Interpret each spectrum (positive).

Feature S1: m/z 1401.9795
1332.2145=6; 624.6951=6; 575.5045=100; 265.2525=7;
237.2200=6; 219.2112=5 C16H27+; 135.1170=10 C10H15+; 123.1172=8 C9H15+;
121.1017=19 C9H13+; 109.1016=7 C8H13+; 97.1019=11 C7H13+; 95.0861=23 C7H11+;
83.0862=19 C6H11+; 81.0707=23 C6H9+
Annotation?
The ion is C77H143O17P2+. Likely class: Glycerophospholipids. Observed at 28.3 min.

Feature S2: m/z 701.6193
665.5970=7; 401.3525=36; 384.3258=100; 367.2990=5;
355.2994=13; 201.1641=3; 187.1483=3; 173.1325=3;
159.1167=2; 145.1011=6 C11H13+; 143.0855=2; 131.0856=15 C10H11+;
117.0701=11 C9H9+; 105.0703=17 C8H9+
What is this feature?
Tentative composition C44H81N2O4+. Likely class: Fatty Acyls. Observed at 28.3 min.
Structure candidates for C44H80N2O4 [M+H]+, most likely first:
CCCCCCC(O)CCCCCCCCCCC(=O)NCc1cccc(CNC(=O)CCCCCCCCCCC(O)CCCCCC)c1, p=42%
not listed, p=58%

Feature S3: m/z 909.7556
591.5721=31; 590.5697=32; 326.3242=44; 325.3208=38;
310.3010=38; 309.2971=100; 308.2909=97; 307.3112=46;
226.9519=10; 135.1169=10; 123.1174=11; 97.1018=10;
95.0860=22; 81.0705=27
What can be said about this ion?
Low-mass fragments fit 135.1169 C10H15+, 123.1174 C9H15+, 97.1018 C7H13+, 95.0860 C7H11+, 81.0705 C6H9+. Observed at 28.4 min.

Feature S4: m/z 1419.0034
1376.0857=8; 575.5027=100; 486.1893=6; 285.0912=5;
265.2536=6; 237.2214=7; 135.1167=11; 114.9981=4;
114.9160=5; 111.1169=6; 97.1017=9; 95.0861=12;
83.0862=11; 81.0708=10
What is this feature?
Tentative composition C77H146NO17P2+. Another ion of the same compound would help confirm this. Some main peaks are unassigned, so the spectrum may be mixed. Observed at 28.4 min.

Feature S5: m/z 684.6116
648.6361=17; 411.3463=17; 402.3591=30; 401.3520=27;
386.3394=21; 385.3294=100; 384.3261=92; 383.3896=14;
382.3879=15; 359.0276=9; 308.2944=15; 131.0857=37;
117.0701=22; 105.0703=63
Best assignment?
Mass differences fit HCl to 648.6361. Low-mass fragments fit 131.0857 C10H11+, 117.0701 C9H9+, 105.0703 C8H9+. Observed at 28.4 min.

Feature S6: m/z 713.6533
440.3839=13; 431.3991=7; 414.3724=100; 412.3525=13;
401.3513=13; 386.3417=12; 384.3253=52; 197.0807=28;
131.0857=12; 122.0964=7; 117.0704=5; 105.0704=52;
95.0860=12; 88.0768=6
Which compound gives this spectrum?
Low-mass fragments fit 131.0857 C10H11+, 122.0964 C8H12N+, 117.0704 C9H9+, 105.0704 C8H9+, 95.0860 C7H11+. Observed at 28.4 min.

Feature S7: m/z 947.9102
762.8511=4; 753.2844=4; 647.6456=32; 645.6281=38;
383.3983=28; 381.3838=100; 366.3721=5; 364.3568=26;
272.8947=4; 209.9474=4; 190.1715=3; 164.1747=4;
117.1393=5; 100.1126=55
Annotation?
Low-mass fragments fit 117.1393 C6H17N2+, 100.1126 C6H14N+. Observed at 28.4 min.

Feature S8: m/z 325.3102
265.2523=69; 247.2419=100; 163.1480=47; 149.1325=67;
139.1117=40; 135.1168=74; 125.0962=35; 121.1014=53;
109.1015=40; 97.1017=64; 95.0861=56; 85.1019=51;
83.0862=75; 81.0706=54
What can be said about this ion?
Low-mass fragments fit 125.0962 C8H13O+, 121.1014 C9H13+, 109.1015 C8H13+, 97.1017 C7H13+, 95.0861 C7H11+, 85.1019 C6H13+, 83.0862 C6H11+, 81.0706 C6H9+. Observed at 28.4 min.

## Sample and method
Species: Homo sapiens
Instrument: Exactive (Thermo Scientific)
Run details: treatment: palmitate; extract: chloroform/methanol; material: hepatoma cells; strain: HepG2
Dataset: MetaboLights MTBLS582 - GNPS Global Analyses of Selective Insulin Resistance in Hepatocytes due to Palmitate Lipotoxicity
